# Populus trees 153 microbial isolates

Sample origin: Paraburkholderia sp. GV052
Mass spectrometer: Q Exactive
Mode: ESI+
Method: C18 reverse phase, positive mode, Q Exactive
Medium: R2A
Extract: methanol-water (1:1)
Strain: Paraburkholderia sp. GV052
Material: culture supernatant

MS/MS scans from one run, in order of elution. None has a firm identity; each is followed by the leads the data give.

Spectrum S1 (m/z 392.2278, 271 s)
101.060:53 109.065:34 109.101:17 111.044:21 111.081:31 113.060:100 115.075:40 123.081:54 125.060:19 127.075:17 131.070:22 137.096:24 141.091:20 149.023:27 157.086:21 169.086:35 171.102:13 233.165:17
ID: C18H34NO8+; most likely C18H30O8 as [M+NH4]+. No structure assigned.
Peaks: 101.060 C5H9O2+; 109.065 C7H9O+; 109.101 C8H13+; 111.044 C6H7O2+; 111.081 C7H11O+; 113.060 C6H9O2+; 115.075 C6H11O2+; 123.081 C8H11O+; 125.060 C7H9O2+; 127.075 C7H11O2+; 131.070 C6H11O3+; 137.096 C9H13O+; 141.091 C8H13O2+; 149.023 C8H5O3+; 157.086 C8H13O3+; 169.086 C9H13O3+; 171.102 C9H15O3+

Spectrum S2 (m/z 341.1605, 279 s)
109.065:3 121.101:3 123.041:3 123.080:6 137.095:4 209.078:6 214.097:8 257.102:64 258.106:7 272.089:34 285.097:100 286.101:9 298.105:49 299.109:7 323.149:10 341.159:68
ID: Best ion formula, uncertain: C18H21N4O3+.
Peaks: 123.080 C8H11O+; 214.097 C12H12N3O+; 285.097 C14H13N4O3+ (loss of C4H8); 298.105 C15H14N4O3+•; 341.159 C18H21N4O3+ precursor

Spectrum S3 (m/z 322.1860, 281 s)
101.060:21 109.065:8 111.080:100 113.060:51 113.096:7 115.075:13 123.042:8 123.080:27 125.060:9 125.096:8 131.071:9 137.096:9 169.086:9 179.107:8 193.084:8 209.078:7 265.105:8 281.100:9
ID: C14H28NO7+; most likely C14H24O7 as [M+NH4]+. No structure assigned.
Peaks: 101.060 C5H9O2+; 109.065 C7H9O+; 111.080 C7H11O+; 113.060 C6H9O2+; 113.096 C7H13O+; 115.075 C6H11O2+; 123.080 C8H11O+; 125.060 C7H9O2+; 125.096 C8H13O+; 131.071 C6H11O3+; 137.096 C9H13O+; 169.086 C9H13O3+; 179.107 C11H15O2+

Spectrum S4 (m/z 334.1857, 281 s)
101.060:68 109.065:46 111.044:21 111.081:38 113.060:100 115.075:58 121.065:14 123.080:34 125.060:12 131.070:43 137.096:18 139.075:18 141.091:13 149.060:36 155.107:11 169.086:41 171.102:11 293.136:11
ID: C15H28NO7+; most likely C15H24O7 as [M+NH4]+. No structure assigned.
Peaks: 101.060 C5H9O2+; 109.065 C7H9O+; 111.044 C6H7O2+; 111.081 C7H11O+; 113.060 C6H9O2+; 115.075 C6H11O2+; 121.065 C8H9O+; 123.080 C8H11O+; 125.060 C7H9O2+; 131.070 C6H11O3+; 137.096 C9H13O+; 139.075 C8H11O2+; 141.091 C8H13O2+; 149.060 C9H9O2+; 155.107 C9H15O2+; 169.086 C9H13O3+; 171.102 C9H15O3+

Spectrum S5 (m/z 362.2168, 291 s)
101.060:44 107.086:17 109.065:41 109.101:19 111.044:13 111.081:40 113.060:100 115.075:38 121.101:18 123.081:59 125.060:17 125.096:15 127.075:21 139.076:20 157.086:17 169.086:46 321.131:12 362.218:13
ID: C17H32NO7+; most likely C17H28O7 as [M+NH4]+. No structure assigned.
Peaks: 101.060 C5H9O2+; 107.086 C8H11+; 109.065 C7H9O+; 109.101 C8H13+; 111.044 C6H7O2+; 111.081 C7H11O+; 113.060 C6H9O2+; 115.075 C6H11O2+; 121.101 C9H13+; 123.081 C8H11O+; 125.060 C7H9O2+; 125.096 C8H13O+; 127.075 C7H11O2+; 139.076 C8H11O2+; 157.086 C8H13O3+; 169.086 C9H13O3+; 362.218 C17H32NO7+ precursor

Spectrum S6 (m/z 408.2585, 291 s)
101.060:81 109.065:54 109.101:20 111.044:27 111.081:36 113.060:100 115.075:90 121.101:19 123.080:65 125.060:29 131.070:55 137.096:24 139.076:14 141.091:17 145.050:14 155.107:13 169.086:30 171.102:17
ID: C19H38NO8+; most likely C19H34O8 as [M+NH4]+. No structure assigned.
Peaks: 101.060 C5H9O2+; 109.065 C7H9O+; 109.101 C8H13+; 111.044 C6H7O2+; 111.081 C7H11O+; 113.060 C6H9O2+; 115.075 C6H11O2+; 121.101 C9H13+; 123.080 C8H11O+; 125.060 C7H9O2+; 131.070 C6H11O3+; 137.096 C9H13O+; 139.076 C8H11O2+; 141.091 C8H13O2+; 145.050 C6H9O4+; 155.107 C9H15O2+; 169.086 C9H13O3+; 171.102 C9H15O3+

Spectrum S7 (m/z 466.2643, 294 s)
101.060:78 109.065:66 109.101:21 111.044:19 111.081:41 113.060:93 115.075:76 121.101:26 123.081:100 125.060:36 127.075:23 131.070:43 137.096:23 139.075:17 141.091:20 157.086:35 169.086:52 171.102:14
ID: C21H40NO10+; most likely C21H36O10 as [M+NH4]+. No structure assigned.
Peaks: 101.060 C5H9O2+; 109.065 C7H9O+; 109.101 C8H13+; 111.044 C6H7O2+; 111.081 C7H11O+; 113.060 C6H9O2+; 115.075 C6H11O2+; 121.101 C9H13+; 123.081 C8H11O+; 125.060 C7H9O2+; 127.075 C7H11O2+; 131.070 C6H11O3+; 137.096 C9H13O+; 139.075 C8H11O2+; 141.091 C8H13O2+; 157.086 C8H13O3+; 169.086 C9H13O3+; 171.102 C9H15O3+

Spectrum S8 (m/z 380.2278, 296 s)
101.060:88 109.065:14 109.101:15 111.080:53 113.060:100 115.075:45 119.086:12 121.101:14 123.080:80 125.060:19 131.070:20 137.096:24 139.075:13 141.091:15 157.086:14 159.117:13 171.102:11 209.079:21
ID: C17H34NO8+; most likely C17H30O8 as [M+NH4]+. No structure assigned.
Peaks: 101.060 C5H9O2+; 109.065 C7H9O+; 109.101 C8H13+; 111.080 C7H11O+; 113.060 C6H9O2+; 115.075 C6H11O2+; 119.086 C9H11+; 121.101 C9H13+; 123.080 C8H11O+; 125.060 C7H9O2+; 131.070 C6H11O3+; 137.096 C9H13O+; 139.075 C8H11O2+; 141.091 C8H13O2+; 157.086 C8H13O3+; 159.117 C12H15+; 171.102 C9H15O3+

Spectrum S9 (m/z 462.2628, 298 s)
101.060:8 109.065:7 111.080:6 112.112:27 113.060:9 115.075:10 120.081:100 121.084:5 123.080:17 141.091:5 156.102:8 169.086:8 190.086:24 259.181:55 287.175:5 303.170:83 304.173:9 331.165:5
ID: C24H36N3O6+; most likely C24H35N3O6 as [M+H]+. No structure assigned. Class: Carboxylic acids and derivatives.
Peaks: 101.060 C5H9O2+; 109.065 C7H9O+; 111.080 C7H11O+; 112.112 C7H14N+; 113.060 C6H9O2+; 115.075 C6H11O2+; 120.081 C8H10N+; 123.080 C8H11O+; 141.091 C8H13O2+; 156.102 C8H14NO2+; 169.086 C9H13O3+; 190.086 C11H12NO2+; 259.181 C16H23N2O+; 287.175 C17H23N2O2+; 303.170 C17H23N2O3+; 331.165 C18H23N2O4+

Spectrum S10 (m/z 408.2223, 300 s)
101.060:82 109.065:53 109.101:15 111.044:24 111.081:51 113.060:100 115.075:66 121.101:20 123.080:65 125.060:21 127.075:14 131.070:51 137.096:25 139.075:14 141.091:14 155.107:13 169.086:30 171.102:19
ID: C18H34NO9+; most likely C18H30O9 as [M+NH4]+. No structure assigned.
Peaks: 101.060 C5H9O2+; 109.065 C7H9O+; 109.101 C8H13+; 111.044 C6H7O2+; 111.081 C7H11O+; 113.060 C6H9O2+; 115.075 C6H11O2+; 121.101 C9H13+; 123.080 C8H11O+; 125.060 C7H9O2+; 127.075 C7H11O2+; 131.070 C6H11O3+; 137.096 C9H13O+; 139.075 C8H11O2+; 141.091 C8H13O2+; 155.107 C9H15O2+; 169.086 C9H13O3+; 171.102 C9H15O3+

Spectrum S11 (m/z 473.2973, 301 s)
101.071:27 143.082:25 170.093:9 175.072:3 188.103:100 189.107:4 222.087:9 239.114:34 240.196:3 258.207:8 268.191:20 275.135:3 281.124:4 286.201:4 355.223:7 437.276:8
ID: C22H41N4O7+; most likely C22H40N4O7 as [M+H]+. No structure assigned.
Peaks: 101.071 C4H9N2O+; 143.082 C6H11N2O2+; 170.093 C7H12N3O2+; 188.103 C7H14N3O3+; 222.087 C10H12N3O3+; 239.114 C10H15N4O3+; 258.207 C14H28NO3+; 268.191 C15H26NO3+; 286.201 C15H28NO4+; 355.223 C18H31N2O5+; 437.276 C22H37N4O5+ (loss of 2 H2O)

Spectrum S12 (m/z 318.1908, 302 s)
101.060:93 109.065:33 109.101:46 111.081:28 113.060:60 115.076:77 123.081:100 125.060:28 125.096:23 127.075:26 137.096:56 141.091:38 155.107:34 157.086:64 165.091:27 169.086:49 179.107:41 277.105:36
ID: C15H28NO6+; most likely C15H24O6 as [M+NH4]+. No structure assigned.
Peaks: 101.060 C5H9O2+; 109.065 C7H9O+; 109.101 C8H13+; 111.081 C7H11O+; 113.060 C6H9O2+; 115.076 C6H11O2+; 123.081 C8H11O+; 125.060 C7H9O2+; 125.096 C8H13O+; 127.075 C7H11O2+; 137.096 C9H13O+; 141.091 C8H13O2+; 155.107 C9H15O2+; 157.086 C8H13O3+; 165.091 C10H13O2+; 169.086 C9H13O3+

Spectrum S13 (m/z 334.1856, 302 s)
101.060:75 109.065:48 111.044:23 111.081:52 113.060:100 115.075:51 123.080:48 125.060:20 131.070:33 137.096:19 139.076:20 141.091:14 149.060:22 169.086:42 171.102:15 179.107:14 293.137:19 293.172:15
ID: C15H28NO7+; most likely C15H24O7 as [M+NH4]+. No structure assigned.
Peaks: 101.060 C5H9O2+; 109.065 C7H9O+; 111.044 C6H7O2+; 111.081 C7H11O+; 113.060 C6H9O2+; 115.075 C6H11O2+; 123.080 C8H11O+; 125.060 C7H9O2+; 131.070 C6H11O3+; 137.096 C9H13O+; 139.076 C8H11O2+; 141.091 C8H13O2+; 149.060 C9H9O2+; 169.086 C9H13O3+; 171.102 C9H15O3+; 179.107 C11H15O2+

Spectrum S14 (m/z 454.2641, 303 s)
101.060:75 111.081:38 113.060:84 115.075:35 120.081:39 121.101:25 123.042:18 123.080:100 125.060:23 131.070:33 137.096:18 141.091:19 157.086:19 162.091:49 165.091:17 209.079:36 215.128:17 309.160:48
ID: Low-mass fragments fit 157.086 C8H13O3+, 141.091 C8H13O2+, 137.096 C9H13O+, 131.070 C6H11O3+, 125.060 C7H9O2+, 123.080 C8H11O+, 121.101 C9H13+, 120.081 C8H10N+, 115.075 C6H11O2+, 113.060 C6H9O2+, 111.081 C7H11O+, 101.060 C5H9O2+. Commonly read as 120.081 (phenylalanine immonium), though other structures fit.

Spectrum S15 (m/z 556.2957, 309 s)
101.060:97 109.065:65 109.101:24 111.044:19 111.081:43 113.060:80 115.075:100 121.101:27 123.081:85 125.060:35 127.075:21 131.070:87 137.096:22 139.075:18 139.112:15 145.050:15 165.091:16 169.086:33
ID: Tentative formulas, best first: C24H46NO13+ 0.81. Top candidate: [M+NH4]+ of C24H42O13. If C24H46NO13+: assigned ions: 169.086 C9H13O3+, 165.091 C10H13O2+, 145.050 C6H9O4+, 139.112 C9H15O+, 139.075 C8H11O2+, 137.096 C9H13O+, 131.070 C6H11O3+, 127.075 C7H11O2+, 125.060 C7H9O2+, 123.081 C8H11O+, 121.101 C9H13+, 115.075 C6H11O2+, 113.060 C6H9O2+, 111.081 C7H11O+, 111.044 C6H7O2+, 109.101 C8H13+, 109.065 C7H9O+, 101.060 C5H9O2+.

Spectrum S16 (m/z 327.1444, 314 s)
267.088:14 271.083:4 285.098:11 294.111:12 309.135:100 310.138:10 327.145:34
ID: Best ion formula, uncertain: C17H19N4O3+.
Peaks: 267.088 C14H11N4O2+ (loss of C3H8O); 285.098 C14H13N4O3+ (loss of C3H6); 294.111 C16H14N4O2+•; 309.135 C17H17N4O2+ (loss of H2O); 327.145 C17H19N4O3+ precursor

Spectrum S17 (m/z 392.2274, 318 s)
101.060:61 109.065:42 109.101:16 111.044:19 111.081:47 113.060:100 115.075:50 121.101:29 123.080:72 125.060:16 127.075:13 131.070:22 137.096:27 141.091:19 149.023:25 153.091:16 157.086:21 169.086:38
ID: C18H34NO8+; most likely C18H30O8 as [M+NH4]+. No structure assigned.
Peaks: 101.060 C5H9O2+; 109.065 C7H9O+; 109.101 C8H13+; 111.044 C6H7O2+; 111.081 C7H11O+; 113.060 C6H9O2+; 115.075 C6H11O2+; 121.101 C9H13+; 123.080 C8H11O+; 125.060 C7H9O2+; 127.075 C7H11O2+; 131.070 C6H11O3+; 137.096 C9H13O+; 141.091 C8H13O2+; 149.023 C8H5O3+; 153.091 C9H13O2+; 157.086 C8H13O3+; 169.086 C9H13O3+

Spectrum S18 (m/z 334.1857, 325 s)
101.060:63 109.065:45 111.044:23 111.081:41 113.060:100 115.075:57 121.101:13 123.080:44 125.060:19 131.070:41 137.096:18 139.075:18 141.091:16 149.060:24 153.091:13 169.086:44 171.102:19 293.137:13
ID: C15H28NO7+; most likely C15H24O7 as [M+NH4]+. No structure assigned.
Peaks: 101.060 C5H9O2+; 109.065 C7H9O+; 111.044 C6H7O2+; 111.081 C7H11O+; 113.060 C6H9O2+; 115.075 C6H11O2+; 121.101 C9H13+; 123.080 C8H11O+; 125.060 C7H9O2+; 131.070 C6H11O3+; 137.096 C9H13O+; 139.075 C8H11O2+; 141.091 C8H13O2+; 149.060 C9H9O2+; 153.091 C9H13O2+; 169.086 C9H13O3+; 171.102 C9H15O3+

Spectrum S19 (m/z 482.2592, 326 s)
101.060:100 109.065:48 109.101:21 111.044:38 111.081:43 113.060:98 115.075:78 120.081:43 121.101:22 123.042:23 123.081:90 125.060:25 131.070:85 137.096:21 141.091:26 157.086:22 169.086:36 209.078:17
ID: Tentative formulas, best first: C21H40NO11+ 0.78. Top candidate: [M+NH4]+ of C21H36O11. If C21H40NO11+: assigned ions: 169.086 C9H13O3+, 157.086 C8H13O3+, 141.091 C8H13O2+, 137.096 C9H13O+, 131.070 C6H11O3+, 125.060 C7H9O2+, 123.081 C8H11O+, 121.101 C9H13+, 115.075 C6H11O2+, 113.060 C6H9O2+, 111.081 C7H11O+, 111.044 C6H7O2+, 109.101 C8H13+, 109.065 C7H9O+, 101.060 C5H9O2+.

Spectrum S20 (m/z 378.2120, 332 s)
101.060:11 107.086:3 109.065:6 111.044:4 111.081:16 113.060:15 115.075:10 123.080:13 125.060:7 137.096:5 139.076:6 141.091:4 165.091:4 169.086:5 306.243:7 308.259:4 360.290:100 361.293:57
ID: Low-mass fragments fit 125.060 C7H9O2+, 123.080 C8H11O+, 115.075 C6H11O2+, 113.060 C6H9O2+, 111.081 C7H11O+, 109.065 C7H9O+, 101.060 C5H9O2+.

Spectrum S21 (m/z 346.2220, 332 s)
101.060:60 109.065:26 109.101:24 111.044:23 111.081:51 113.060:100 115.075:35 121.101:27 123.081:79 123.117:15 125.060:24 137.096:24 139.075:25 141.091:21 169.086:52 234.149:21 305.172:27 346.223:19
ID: Best ion formula, uncertain: C17H32NO6+. This spectrum alone may not be enough to confirm it.
Peaks: 101.060 C5H9O2+; 109.065 C7H9O+; 109.101 C8H13+; 111.044 C6H7O2+; 111.081 C7H11O+; 113.060 C6H9O2+; 115.075 C6H11O2+; 121.101 C9H13+; 123.081 C8H11O+; 123.117 C9H15+; 125.060 C7H9O2+; 137.096 C9H13O+; 139.075 C8H11O2+; 141.091 C8H13O2+; 169.086 C9H13O3+; 234.149 C14H20NO2+; 346.223 C17H32NO6+ precursor

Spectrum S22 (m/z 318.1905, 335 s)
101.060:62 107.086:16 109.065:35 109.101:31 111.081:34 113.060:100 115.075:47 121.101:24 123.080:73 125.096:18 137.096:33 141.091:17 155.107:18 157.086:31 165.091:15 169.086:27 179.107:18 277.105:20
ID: C15H28NO6+; most likely C15H24O6 as [M+NH4]+. No structure assigned.
Peaks: 101.060 C5H9O2+; 107.086 C8H11+; 109.065 C7H9O+; 109.101 C8H13+; 111.081 C7H11O+; 113.060 C6H9O2+; 115.075 C6H11O2+; 121.101 C9H13+; 123.080 C8H11O+; 125.096 C8H13O+; 137.096 C9H13O+; 141.091 C8H13O2+; 155.107 C9H15O2+; 157.086 C8H13O3+; 165.091 C10H13O2+; 169.086 C9H13O3+

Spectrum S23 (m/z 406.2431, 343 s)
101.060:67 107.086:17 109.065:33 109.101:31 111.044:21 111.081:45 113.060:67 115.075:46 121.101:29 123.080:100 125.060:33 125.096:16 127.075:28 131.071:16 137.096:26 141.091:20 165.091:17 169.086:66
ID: C19H36NO8+; most likely C19H32O8 as [M+NH4]+. No structure assigned.
Peaks: 101.060 C5H9O2+; 107.086 C8H11+; 109.065 C7H9O+; 109.101 C8H13+; 111.044 C6H7O2+; 111.081 C7H11O+; 113.060 C6H9O2+; 115.075 C6H11O2+; 121.101 C9H13+; 123.080 C8H11O+; 125.060 C7H9O2+; 125.096 C8H13O+; 127.075 C7H11O2+; 131.071 C6H11O3+; 137.096 C9H13O+; 141.091 C8H13O2+; 165.091 C10H13O2+; 169.086 C9H13O3+

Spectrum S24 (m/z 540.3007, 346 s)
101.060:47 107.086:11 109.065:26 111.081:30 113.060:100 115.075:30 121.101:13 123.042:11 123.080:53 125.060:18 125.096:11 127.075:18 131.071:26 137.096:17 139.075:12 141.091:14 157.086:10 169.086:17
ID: C24H46NO12+; most likely C24H42O12 as [M+NH4]+. No structure assigned.
Peaks: 101.060 C5H9O2+; 107.086 C8H11+; 109.065 C7H9O+; 111.081 C7H11O+; 113.060 C6H9O2+; 115.075 C6H11O2+; 121.101 C9H13+; 123.080 C8H11O+; 125.060 C7H9O2+; 125.096 C8H13O+; 127.075 C7H11O2+; 131.071 C6H11O3+; 137.096 C9H13O+; 139.075 C8H11O2+; 141.091 C8H13O2+; 157.086 C8H13O3+; 169.086 C9H13O3+

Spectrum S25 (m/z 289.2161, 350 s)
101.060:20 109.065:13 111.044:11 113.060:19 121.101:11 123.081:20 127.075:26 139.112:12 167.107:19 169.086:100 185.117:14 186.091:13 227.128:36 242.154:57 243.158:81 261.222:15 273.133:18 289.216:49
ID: Ion formula C19H29O2+; adduct and structure open. Another ion of the same compound would help confirm this. Much of the strong signal is not assigned to this ion.
